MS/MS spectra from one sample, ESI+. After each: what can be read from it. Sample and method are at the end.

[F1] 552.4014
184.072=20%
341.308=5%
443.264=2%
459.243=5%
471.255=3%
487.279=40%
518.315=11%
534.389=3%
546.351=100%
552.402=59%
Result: The ion is C28H59NO7P+. Some main peaks are unassigned, so the spectrum may be mixed. It comes off at 3.2 min.

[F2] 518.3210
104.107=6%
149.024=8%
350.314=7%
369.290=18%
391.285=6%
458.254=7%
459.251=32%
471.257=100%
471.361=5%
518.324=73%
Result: The ion is C24H50NNaO7P+. A better scan would help confirm this. It comes off at 3.2 min.

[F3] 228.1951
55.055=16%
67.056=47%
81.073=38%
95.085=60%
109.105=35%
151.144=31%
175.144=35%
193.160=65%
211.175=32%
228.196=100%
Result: The ion is C13H26NO2+. A better scan would help confirm this. It comes off at 3.4 min.

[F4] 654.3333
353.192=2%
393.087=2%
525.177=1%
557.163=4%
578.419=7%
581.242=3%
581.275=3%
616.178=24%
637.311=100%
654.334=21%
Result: Tentative composition C33H54NO8P2+. The call may need more than this one scan. It comes off at 3.5 min.

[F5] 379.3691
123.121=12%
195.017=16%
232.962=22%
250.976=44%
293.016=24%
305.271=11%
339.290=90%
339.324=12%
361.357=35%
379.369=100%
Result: Tentative composition C24H47N2O+. A better scan would help confirm this. It comes off at 3.4 min.

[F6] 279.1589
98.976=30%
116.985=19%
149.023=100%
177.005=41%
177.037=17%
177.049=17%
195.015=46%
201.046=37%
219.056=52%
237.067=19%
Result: Likely formula C16H22O4 ([M+H]+, ion C16H23O4+). Some main peaks are unassigned, so the spectrum may be mixed. It comes off at 3.5 min.

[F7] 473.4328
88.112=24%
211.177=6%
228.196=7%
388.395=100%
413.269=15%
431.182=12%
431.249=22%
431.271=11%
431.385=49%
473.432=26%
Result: Neutral losses: C3H6 to 431.385. By mass alone: 88.112 C5H14N+. Formula candidates: C27H57N2O4+, score 0.25. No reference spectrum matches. It comes off at 3.4 min.

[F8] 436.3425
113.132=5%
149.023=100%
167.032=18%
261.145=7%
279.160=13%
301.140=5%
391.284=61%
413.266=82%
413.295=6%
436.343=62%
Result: Likely formula C26H42O4 ([M+NH4]+, ion C26H46NO4+). A better scan would help confirm this. It comes off at 3.5 min.
Peak formulas, by exact mass: 113.132: C8H17+; 149.023: C8H5O3+; 279.160: C16H23O4+ loss of C10H23N; 391.284: C24H39O4+ loss of C2H7N; 436.343: precursor

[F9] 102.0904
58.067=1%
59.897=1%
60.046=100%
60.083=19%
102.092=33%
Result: Tentative composition C5H12NO+. Some main peaks are unassigned, so the spectrum may be mixed. It comes off at 3.4 min.

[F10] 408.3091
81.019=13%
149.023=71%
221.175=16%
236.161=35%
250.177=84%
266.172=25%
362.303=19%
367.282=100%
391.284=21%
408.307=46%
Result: Tentative composition C24H42NO4+. A better scan would help confirm this. It comes off at 3.3 min.

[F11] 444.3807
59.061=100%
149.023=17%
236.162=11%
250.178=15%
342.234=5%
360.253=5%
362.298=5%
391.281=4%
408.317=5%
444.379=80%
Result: By mass alone: 59.061 C2H7N2+. Formula candidates: C24H50N3O4+, score 0.25. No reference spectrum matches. It comes off at 3.4 min.

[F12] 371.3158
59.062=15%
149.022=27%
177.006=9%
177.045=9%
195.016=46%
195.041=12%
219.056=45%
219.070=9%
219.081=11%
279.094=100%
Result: Likely formula C22H42O4 ([M+H]+, ion C22H43O4+). Some main peaks are unassigned, so the spectrum may be mixed. It comes off at 3.5 min.

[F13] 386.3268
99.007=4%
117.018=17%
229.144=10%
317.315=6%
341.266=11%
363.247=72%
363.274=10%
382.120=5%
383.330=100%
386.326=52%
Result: Tentative composition C22H44NO4+. A better scan would help confirm this. Some main peaks are unassigned, so the spectrum may be mixed. It comes off at 3.5 min.

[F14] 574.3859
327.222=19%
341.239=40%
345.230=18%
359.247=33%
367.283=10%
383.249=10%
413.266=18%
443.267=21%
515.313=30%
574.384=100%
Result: Tentative composition C28H58NNaO7P+. It comes off at 3.2 min.

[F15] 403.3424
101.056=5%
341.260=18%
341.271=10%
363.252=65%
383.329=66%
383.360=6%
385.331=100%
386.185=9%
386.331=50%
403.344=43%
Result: Tentative composition C23H47O5+. Some main peaks are unassigned, so the spectrum may be mixed. It comes off at 3.5 min.

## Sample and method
Species: Mus musculus
Study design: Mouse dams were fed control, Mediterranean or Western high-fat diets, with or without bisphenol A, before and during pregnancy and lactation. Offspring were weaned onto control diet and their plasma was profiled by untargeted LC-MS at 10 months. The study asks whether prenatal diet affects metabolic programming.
Sample metadata: material: plasma; treatment: maternal control diet plus BPA; time: 10 months
Study: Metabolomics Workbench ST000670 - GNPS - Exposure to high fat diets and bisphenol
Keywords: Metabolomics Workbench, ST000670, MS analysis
